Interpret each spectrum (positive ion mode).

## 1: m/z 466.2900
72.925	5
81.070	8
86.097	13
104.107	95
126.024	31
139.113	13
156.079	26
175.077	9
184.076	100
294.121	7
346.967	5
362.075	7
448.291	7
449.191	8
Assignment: Tentatively the lipid LPC 14:1 (C22H44NO7P, [M+H]+). Retention 4.5 min.
Fragment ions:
  184.076 C12H10NO+
  156.079 C4H15NO3P+
  104.107 C5H14NO+
  86.097 C5H12N+
  81.070 C6H9+

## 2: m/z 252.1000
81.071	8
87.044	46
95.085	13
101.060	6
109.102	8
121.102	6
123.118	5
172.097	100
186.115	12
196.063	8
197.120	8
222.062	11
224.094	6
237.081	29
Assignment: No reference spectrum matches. No confident formula. By mass alone: 121.102 C9H13+, 101.060 C5H9O2+, 95.085 C7H11+, 87.044 C4H7O2+, 81.071 C6H9+. Retention 5.0 min.

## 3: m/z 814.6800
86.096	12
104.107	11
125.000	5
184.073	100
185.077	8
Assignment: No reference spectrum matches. No confident formula. By mass alone: 104.107 C5H14NO+, 86.096 C5H12N+. Retention 5.0 min.

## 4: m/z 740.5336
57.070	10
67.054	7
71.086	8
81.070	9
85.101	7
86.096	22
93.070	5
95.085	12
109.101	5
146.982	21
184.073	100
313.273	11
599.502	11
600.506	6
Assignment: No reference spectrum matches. No confident formula. By mass alone: 109.101 C8H13+, 95.085 C7H11+, 93.070 C7H9+, 86.096 C5H12N+, 85.101 C6H13+, 81.070 C6H9+, 71.086 C5H11+, 67.054 C5H7+, 57.070 C4H9+. Retention 5.6 min.

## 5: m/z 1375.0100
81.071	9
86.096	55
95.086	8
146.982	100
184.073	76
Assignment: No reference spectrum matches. No confident formula. By mass alone: 95.086 C7H11+, 86.096 C5H12N+, 81.071 C6H9+. Retention 5.8 min.

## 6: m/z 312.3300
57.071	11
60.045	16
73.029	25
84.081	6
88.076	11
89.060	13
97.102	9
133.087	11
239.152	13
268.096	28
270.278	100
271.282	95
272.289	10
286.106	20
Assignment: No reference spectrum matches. No confident formula. By mass alone: 97.102 C7H13+, 89.060 C4H9O2+, 88.076 C4H10NO+, 84.081 C5H10N+, 73.029 C3H5O2+, 60.045 C2H6NO+, 57.071 C4H9+. Retention 5.9 min.

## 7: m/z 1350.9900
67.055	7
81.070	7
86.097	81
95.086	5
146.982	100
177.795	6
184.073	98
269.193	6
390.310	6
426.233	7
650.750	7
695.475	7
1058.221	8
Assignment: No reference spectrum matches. No confident formula. By mass alone: 95.086 C7H11+, 86.097 C5H12N+, 81.070 C6H9+, 67.055 C5H7+. Retention 5.9 min.

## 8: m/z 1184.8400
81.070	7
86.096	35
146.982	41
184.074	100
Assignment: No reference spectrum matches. No confident formula. By mass alone: 86.096 C5H12N+, 81.070 C6H9+. Retention 6.1 min.

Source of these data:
Sample origin: Homo sapiens
Instrument: Q Exactive
Preparation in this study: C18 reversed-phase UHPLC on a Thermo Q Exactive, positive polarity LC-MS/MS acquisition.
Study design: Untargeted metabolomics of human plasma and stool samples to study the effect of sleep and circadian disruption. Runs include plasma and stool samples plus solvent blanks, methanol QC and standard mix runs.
Method: C18 RP-UHPLC, positive mode, Q Exactive
Material: blood plasma
Study: ONR HumanStudy
